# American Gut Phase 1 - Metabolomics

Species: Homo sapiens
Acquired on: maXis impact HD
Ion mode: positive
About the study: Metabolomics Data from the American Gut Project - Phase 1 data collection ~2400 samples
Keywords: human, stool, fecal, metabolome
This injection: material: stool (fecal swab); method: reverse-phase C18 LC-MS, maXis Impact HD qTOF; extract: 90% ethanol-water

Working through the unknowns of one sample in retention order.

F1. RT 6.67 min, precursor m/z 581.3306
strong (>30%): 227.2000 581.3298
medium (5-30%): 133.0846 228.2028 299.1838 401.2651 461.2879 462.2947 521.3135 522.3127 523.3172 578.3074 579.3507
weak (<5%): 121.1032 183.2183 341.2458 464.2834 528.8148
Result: Ion formula probably C29H50NaO10+. This scan alone may not settle the call.
Peak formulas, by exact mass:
581.3298 C29H50NaO10+ (precursor)
401.2651 C23H38NaO4+ loss of C6H12O6
341.2458 C21H34NaO2+
227.2000 C14H27O2+

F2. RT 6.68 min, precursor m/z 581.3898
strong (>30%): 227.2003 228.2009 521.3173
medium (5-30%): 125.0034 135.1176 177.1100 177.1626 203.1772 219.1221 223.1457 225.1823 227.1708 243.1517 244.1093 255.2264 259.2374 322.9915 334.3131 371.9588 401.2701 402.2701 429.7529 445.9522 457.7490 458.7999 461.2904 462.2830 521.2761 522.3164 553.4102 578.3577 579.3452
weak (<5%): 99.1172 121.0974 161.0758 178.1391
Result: Ion formula probably C29H57O11+. This scan alone may not settle the call.

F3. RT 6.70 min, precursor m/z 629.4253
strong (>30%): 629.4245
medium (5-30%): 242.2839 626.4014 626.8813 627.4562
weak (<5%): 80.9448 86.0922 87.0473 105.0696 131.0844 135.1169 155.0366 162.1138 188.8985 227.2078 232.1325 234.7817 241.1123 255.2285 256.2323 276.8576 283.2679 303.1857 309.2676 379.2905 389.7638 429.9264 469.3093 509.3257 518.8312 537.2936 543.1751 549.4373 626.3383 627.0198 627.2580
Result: Ion formula probably C34H61O10+. This scan alone may not settle the call.

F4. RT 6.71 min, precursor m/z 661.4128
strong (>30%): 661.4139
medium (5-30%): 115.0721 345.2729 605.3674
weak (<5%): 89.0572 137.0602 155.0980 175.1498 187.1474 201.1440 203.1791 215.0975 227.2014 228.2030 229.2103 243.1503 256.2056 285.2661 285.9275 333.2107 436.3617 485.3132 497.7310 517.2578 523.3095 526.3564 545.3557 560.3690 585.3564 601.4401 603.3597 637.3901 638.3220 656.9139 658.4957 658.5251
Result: Ion formula probably C34H61O12+. This scan alone may not settle the call.

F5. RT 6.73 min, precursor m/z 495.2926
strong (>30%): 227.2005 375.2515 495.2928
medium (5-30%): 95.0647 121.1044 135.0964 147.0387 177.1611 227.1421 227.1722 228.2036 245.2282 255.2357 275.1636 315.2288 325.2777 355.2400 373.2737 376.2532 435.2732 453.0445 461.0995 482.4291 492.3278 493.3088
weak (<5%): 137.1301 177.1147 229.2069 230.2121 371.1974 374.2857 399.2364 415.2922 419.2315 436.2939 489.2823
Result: Ion formula probably C25H44NaO8+. This scan alone may not settle the call.
Peak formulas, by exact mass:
495.2928 C25H44NaO8+ (precursor)
373.2737 C24H37O3+ loss of CH7NaO5
315.2288 C19H32NaO2+ loss of C6H12O6
227.2005 C14H27O2+
227.1421 C16H19O+

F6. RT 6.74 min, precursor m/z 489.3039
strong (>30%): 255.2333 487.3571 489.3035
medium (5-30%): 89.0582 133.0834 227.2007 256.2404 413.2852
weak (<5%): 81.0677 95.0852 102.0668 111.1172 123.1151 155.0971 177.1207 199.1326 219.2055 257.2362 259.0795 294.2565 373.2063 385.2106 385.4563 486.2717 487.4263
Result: Fragments with one fitting formula: 111.1172 C8H15+, 95.0852 C7H11+.

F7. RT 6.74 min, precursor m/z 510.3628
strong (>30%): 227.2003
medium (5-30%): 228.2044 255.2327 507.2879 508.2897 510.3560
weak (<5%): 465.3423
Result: Ion formula probably C25H52NO9+.
Peak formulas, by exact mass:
465.3423 C24H49O8+ loss of CH3NO
255.2327 C16H31O2+
227.2003 C14H27O2+
Chance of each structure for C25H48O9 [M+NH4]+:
CCCCCCCCCCCC(=O)OCCOCCOCCOCCOCCOCC(=O)OC 0.42
CCCCCCCCCCCC(=O)OCCOCCOCCOCCOCCOCCC(=O)O 0.12
other 0.46

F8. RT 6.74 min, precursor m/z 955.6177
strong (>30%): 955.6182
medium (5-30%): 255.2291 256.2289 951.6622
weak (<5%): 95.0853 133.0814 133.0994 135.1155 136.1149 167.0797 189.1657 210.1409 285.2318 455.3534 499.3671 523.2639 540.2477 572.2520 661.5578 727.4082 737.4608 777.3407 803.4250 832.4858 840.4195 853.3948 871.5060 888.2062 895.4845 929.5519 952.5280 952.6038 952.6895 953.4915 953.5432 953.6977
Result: Composition C46H92NaO18+; not identified further. Another ion of the same compound would help confirm this.
